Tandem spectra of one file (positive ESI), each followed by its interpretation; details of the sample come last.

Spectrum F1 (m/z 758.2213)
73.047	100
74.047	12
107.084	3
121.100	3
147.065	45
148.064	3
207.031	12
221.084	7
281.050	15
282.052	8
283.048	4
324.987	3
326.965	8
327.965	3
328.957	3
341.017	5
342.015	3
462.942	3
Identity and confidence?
Reads as siloxane background ion. RT = 631 s

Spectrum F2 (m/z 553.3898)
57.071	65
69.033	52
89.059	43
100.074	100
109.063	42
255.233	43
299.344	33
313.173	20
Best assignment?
Tentative composition C33H54NaO5+. A better scan would help confirm this. RT = 622 s

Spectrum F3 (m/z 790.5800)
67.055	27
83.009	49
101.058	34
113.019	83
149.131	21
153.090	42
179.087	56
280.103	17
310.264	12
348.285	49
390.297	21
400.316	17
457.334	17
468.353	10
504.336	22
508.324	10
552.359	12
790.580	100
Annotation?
Tentative composition C44H81NNaO9+. A better scan would help confirm this. RT = 624 s

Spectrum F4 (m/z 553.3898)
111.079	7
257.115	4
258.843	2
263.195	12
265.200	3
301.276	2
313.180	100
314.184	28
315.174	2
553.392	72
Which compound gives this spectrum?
Ion C30H58NaO5S+, likely [M+Na]+ of C30H58O5S; structure open. RT = 622 s.
Structure candidates for C30H58O5S [M+Na]+, most likely first: Didodecyl 3,3'-sulphinylbispropionate, CCCCCCCCCCCCOC(=O)CC[S+]([O-])CCC(=O)OCCCCCCCCCCCC, p=21%; not listed, p=79%
Fragment ions: m/z 553.392 precursor; m/z 313.180 C15H30NaO3S+

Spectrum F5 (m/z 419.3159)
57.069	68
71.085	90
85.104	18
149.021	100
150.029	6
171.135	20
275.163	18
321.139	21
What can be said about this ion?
Ion C26H43O4+, likely [M+H]+ of C26H42O4; structure open. A better scan would help confirm this. RT = 629 s.
Fragment ions: m/z 275.163 C17H23O3+; m/z 71.085 C5H11+; m/z 57.069 C4H9+

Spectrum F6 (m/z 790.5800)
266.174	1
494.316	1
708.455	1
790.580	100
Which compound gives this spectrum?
Tentative composition C44H81NNaO9+. A better scan would help confirm this. RT = 630 s

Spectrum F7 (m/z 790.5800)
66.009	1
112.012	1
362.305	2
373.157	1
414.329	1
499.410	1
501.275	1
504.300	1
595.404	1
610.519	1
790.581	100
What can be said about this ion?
Probably HexCer 38:3;O3, C44H81NO9, as [M+Na]+. A better scan would help confirm this. RT = 629 s.
Fragment ions: m/z 790.581 precursor; m/z 610.519 C38H69NNaO3+; m/z 499.410 C31H56NaO3+; m/z 414.329 C31H42+•; m/z 66.009 C4H2O+•

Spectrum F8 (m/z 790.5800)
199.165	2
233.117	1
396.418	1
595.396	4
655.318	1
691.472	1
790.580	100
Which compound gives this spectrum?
Tentative composition C44H81NNaO9+. A better scan would help confirm this. RT = 632 s

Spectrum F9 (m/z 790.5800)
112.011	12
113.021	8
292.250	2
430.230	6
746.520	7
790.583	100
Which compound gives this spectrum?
Tentative composition C44H81NNaO9+. A better scan would help confirm this. RT = 626 s

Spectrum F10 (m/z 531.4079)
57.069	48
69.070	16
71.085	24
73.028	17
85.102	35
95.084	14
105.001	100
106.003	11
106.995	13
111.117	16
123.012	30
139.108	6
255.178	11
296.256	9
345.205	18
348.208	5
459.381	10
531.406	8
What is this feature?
Likely CCCCCCCCCCCCOC(=O)CCSCCC(=O)OCCCCCCC(O)CCCCC or a close isomer (C30H58O5S, [M+H]+). RT = 622 s.
Structure candidates for C30H58O5S [M+H]+, most likely first: Didodecyl 3,3'-sulphinylbispropionate, CCCCCCCCCCCCOC(=O)CC[S+]([O-])CCC(=O)OCCCCCCCCCCCC, p=30%; CCCCCCCCCCCCOC(=O)CCSCCC(=O)OCCCCCCC(O)CCCCC, p=5%; CCCCCCCCCCCCOC(=O)CCSCC(O)C(=O)OCCCCCCCCCCCC, p=4%; CC(C)CCCCCCCCCOC(=O)CC[S+]([O-])CCC(=O)OCCCCCCCCCC(C)C (in silico), p=3%; CCCCCCCCCCCCOC(=O)CCSCCC(=O)OCCCCCCCCCCCCO (in silico), p=3%; not listed, p=55%
Fragment ions: m/z 531.406 precursor; m/z 459.381 C30H51O3+ loss of H8O2S; m/z 255.178 C15H27OS+; m/z 123.012 C3H7O3S+; m/z 111.117 C8H15+; m/z 105.001 C3H5O2S+; m/z 85.102 C6H13+; m/z 73.028 C3H5O2+; m/z 71.085 C5H11+; m/z 69.070 C5H9+; m/z 57.069 C4H9+

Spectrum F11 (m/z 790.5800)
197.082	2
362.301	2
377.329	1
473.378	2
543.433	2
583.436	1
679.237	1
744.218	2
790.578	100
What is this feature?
Tentative composition C44H81NNaO9+. A better scan would help confirm this. RT = 629 s

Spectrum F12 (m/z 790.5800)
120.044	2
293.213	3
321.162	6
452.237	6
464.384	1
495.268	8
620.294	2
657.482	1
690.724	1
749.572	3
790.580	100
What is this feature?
Tentative composition C44H81NNaO9+. A better scan would help confirm this. RT = 625 s.
Fragment ions: m/z 790.580 precursor; m/z 464.384 C30H51NNaO+; m/z 452.237 C22H37NaO8+•; m/z 293.213 C18H29O3+; m/z 120.044 C7H6NO+

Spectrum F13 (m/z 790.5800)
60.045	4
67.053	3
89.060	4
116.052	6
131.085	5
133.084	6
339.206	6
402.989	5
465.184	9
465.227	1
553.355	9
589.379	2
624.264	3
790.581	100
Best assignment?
Tentative composition C44H81NNaO9+. A better scan would help confirm this. RT = 626 s

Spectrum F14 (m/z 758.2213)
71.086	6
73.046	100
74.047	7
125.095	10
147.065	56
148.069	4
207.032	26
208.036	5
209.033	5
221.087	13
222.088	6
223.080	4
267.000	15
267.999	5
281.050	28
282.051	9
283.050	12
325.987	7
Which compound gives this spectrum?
Reads as siloxane background ion. RT = 629 s

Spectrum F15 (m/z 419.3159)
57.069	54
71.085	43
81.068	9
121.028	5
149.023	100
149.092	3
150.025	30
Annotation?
Ranked ion formulas (unconfirmed): C26H43O4+ (72% of fragment height). The first would be C26H42O4 as [M+H]+. Under C26H43O4+: fragment formulas: 149.023 C8H5O3+, 121.028 C7H5O2+, 71.085 C5H11+, 57.069 C4H9+. RT = 624 s

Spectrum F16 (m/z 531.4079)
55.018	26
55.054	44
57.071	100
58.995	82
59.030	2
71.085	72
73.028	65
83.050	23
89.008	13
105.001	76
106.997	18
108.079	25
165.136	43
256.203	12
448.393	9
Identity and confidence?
Likely CCCCCCCCCCCCOC(=O)CCSCCC(=O)OCCCCCCC(O)CCCCC or a close isomer (C30H58O5S, [M+H]+). A better scan would help confirm this. RT = 622 s.
Structure candidates for C30H58O5S [M+H]+, most likely first: Didodecyl 3,3'-sulphinylbispropionate, CCCCCCCCCCCCOC(=O)CC[S+]([O-])CCC(=O)OCCCCCCCCCCCC, p=30%; CCCCCCCCCCCCOC(=O)CCSCCC(=O)OCCCCCCC(O)CCCCC, p=4%; not listed, p=66%
Fragment ions: m/z 106.997 C2H3O5+; m/z 105.001 C3H5O2S+; m/z 73.028 C3H5O2+; m/z 71.085 C5H11+; m/z 58.995 C2H3S+; m/z 57.071 C4H9+; m/z 55.054 C4H7+; m/z 55.018 C3H3O+

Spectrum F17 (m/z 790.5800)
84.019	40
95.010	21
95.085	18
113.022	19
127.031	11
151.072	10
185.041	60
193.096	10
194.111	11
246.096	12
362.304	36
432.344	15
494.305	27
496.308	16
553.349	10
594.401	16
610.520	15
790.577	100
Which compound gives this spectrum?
Probably HexCer 38:3;O3, C44H81NO9, as [M+Na]+. A better scan would help confirm this. RT = 629 s.
Fragment ions: m/z 790.577 precursor; m/z 610.520 C38H69NNaO3+; m/z 594.401 C33H56NO8+; m/z 432.344 C25H47NNaO3+; m/z 246.096 C8H17NNaO6+; m/z 185.041 C6H10NaO5+; m/z 151.072 C7H12NaO2+; m/z 95.085 C7H11+; m/z 95.010 C3H4NaO2+

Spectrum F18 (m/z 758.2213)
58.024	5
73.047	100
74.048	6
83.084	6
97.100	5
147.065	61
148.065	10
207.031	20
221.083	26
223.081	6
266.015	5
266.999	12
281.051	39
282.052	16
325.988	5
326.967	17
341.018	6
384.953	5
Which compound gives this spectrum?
Reads as siloxane background ion. RT = 630 s

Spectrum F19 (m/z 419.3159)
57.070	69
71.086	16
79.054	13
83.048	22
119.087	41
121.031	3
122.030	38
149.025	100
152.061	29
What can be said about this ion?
Ion C26H43O4+, likely [M+H]+ of C26H42O4; structure open. RT = 623 s

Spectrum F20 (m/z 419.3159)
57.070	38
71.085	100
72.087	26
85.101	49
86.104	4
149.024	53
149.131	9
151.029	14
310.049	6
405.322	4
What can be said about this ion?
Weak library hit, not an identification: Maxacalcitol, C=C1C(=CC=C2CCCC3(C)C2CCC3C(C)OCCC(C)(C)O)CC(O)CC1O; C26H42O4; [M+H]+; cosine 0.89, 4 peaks. Ranked ion formulas (unconfirmed): C26H43O4+ (62% of fragment height). The first would be C26H42O4 as [M+H]+. Under C26H43O4+: assigned ions: 149.024 C8H5O3+, 85.101 C6H13+, 71.085 C5H11+, 57.070 C4H9+. RT = 624 s

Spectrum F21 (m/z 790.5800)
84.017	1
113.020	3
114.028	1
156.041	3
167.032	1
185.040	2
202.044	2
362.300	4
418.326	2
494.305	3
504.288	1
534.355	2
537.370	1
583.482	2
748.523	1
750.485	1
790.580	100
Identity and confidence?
Tentative composition C44H81NNaO9+. A better scan would help confirm this. RT = 631 s

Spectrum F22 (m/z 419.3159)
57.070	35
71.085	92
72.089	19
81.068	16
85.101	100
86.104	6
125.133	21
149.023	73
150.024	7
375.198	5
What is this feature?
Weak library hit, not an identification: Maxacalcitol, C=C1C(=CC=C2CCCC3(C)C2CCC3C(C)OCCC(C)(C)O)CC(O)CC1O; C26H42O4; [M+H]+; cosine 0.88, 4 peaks. Ranked ion formulas (unconfirmed): C26H43O4+ (71% of fragment height). The first would be C26H42O4 as [M+H]+. Under C26H43O4+: peaks explained: 149.023 C8H5O3+, 125.133 C9H17+, 85.101 C6H13+, 71.085 C5H11+, 57.070 C4H9+. RT = 626 s

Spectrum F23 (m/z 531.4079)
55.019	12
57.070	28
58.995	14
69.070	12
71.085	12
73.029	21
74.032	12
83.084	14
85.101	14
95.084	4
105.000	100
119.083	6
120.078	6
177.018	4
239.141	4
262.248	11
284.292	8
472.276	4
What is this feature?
Likely CCCCCCCCCCCCOC(=O)CCSCCC(=O)OCCCCCCC(O)CCCCC or a close isomer (C30H58O5S, [M+H]+). RT = 622 s.
Structure candidates for C30H58O5S [M+H]+, most likely first: Didodecyl 3,3'-sulphinylbispropionate, CCCCCCCCCCCCOC(=O)CC[S+]([O-])CCC(=O)OCCCCCCCCCCCC, p=30%; CCCCCCCCCCCCOC(=O)CCSCCC(=O)OCCCCCCC(O)CCCCC, p=5%; CCCCCCCCCCCCOC(=O)CCSCC(O)C(=O)OCCCCCCCCCCCC, p=4%; CC(C)CCCCCCCCCOC(=O)CC[S+]([O-])CCC(=O)OCCCCCCCCCC(C)C (in silico), p=3%; CCCCCCCCCCCCOC(=O)CCSCCC(=O)OCCCCCCCCCCCCO (in silico), p=3%; not listed, p=55%
Fragment ions: m/z 105.000 C3H5O2S+; m/z 85.101 C6H13+; m/z 73.029 C3H5O2+; m/z 71.085 C5H11+; m/z 69.070 C5H9+; m/z 58.995 C2H3S+; m/z 57.070 C4H9+; m/z 55.019 C3H3O+

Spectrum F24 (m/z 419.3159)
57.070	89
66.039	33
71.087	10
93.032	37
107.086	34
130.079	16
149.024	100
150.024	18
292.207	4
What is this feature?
Ion formula C26H43O4+; adduct and structure open. A better scan would help confirm this. RT = 624 s

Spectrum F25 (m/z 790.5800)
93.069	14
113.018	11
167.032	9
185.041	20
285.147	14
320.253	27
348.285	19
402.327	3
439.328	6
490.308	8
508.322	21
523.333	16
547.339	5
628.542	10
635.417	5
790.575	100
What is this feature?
Tentative composition C44H81NNaO9+. A better scan would help confirm this. RT = 625 s

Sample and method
Organism or sample type: Tunicata
Mass spectrometer: 6545 Q-TOF LC/MS
Preparation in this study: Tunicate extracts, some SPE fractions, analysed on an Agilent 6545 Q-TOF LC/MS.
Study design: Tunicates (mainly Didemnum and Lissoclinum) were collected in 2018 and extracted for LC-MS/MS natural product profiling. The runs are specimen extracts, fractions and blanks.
Material: tunicate
Method: Agilent 6545 Q-TOF LC/MS
Study: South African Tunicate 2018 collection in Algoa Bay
